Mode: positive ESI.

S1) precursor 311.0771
92.0487 18 C6H6N+
108.0431 36 C6H6NO+
127.0486 4 C5H7N2O2+
141.0510 4
154.0591 11 C6H8N3O2+
155.0666 8
156.0093 41
156.0746 100 C6H10N3O2+
157.0772 6
173.0561 8 C6H9N2O4+
218.0200 9
230.0770 5
245.1000 13 C12H13N4O2+ loss of H2O2S
311.0770 21 C12H15N4O4S+ (precursor)
Interpretation: Likely Sulfadimethoxine, COc1cc(NS(=O)(=O)c2ccc(N)cc2)nc(OC)n1 (C12H14N4O4S, [M+H]+). Likely class: Benzene and substituted derivatives. A better scan would help confirm this. (p = 0.71). Eluted at 4.4 min.
Chance of each structure for C12H14N4O4S [M+H]+: 0.71 Sulfadimethoxine, COc1cc(NS(=O)(=O)c2ccc(N)cc2)nc(OC)n1; 0.08 sulphamoprine, COc1cc(OC)nc(NS(=O)(=O)c2ccc(N)cc2)n1; 0.04 Sulfadoxine, COc1ncnc(NS(=O)(=O)c2ccc(N)cc2)c1OC; 0.17 something else

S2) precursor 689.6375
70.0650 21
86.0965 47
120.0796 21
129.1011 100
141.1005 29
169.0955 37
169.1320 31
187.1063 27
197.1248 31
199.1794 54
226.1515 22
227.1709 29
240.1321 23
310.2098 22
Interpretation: Small ions: 86.0965 C5H12N+, 70.0650 C4H8N+. Possible markers: 86.0965 (leucine or isoleucine immonium), 70.0650 (proline immonium). Eluted at 4.5 min.

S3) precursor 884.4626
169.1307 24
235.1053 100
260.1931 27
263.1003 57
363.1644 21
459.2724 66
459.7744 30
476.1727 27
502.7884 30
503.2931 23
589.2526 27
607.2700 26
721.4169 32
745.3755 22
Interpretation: No annotation. Eluted at 4.5 min.

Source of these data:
Source given for the study: food metagenome
MS platform: maXis
Material: Chuck_roast_raw
Dataset: Qemistree Food data set with inputs
Tags: food, metabolome, Global FoodOmics
